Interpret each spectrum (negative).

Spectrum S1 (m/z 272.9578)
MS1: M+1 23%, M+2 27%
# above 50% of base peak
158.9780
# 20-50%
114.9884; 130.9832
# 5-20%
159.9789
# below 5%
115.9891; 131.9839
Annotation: Likely inorganic or metal-containing ion. RT 38 s. Energy setting: 35.

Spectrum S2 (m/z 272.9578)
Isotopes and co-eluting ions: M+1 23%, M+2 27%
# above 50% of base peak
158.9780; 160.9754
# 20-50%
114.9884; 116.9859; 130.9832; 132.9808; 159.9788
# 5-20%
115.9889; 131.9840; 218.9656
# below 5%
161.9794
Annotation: Likely inorganic or metal-containing ion. RT 39 s. Energy setting: 35.

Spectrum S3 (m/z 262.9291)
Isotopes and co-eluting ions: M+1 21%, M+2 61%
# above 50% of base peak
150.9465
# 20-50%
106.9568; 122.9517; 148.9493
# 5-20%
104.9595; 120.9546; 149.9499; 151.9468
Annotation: Likely inorganic or metal-containing ion. RT 39 s. Energy setting: 35.

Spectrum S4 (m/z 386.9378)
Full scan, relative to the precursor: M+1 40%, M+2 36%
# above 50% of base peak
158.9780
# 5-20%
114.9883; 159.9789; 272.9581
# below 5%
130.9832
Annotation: Likely inorganic or metal-containing ion. RT 39 s. Energy setting: 35.

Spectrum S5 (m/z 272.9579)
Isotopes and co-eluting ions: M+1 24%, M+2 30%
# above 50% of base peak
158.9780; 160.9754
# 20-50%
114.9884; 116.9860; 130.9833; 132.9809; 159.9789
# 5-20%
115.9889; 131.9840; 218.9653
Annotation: Likely inorganic or metal-containing ion. RT 40 s. Energy setting: 35.

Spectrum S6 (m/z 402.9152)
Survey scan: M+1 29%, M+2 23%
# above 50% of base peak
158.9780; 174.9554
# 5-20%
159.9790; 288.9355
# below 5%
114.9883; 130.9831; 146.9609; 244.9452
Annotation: Likely inorganic or metal-containing ion. RT 40 s. Energy setting: 35.

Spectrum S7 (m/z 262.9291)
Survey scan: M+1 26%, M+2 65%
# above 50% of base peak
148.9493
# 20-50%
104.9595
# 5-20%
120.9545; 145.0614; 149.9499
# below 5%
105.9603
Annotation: Likely inorganic or metal-containing ion. RT 40 s. Energy setting: 35.

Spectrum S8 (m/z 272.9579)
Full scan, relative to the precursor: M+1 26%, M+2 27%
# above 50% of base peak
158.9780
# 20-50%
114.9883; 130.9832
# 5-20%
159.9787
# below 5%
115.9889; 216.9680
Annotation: Likely inorganic or metal-containing ion. RT 40 s. Energy setting: 35.

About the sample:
MS platform: Thermo Orbitrap Exploris 480
Sample: run type: pooled QC; chromatography: Reversed phase; ACQUITY UPLC HSS C18 (100 x 2.1mm,1.8um); sample source: Solvent Mixture; material: Urine
Study: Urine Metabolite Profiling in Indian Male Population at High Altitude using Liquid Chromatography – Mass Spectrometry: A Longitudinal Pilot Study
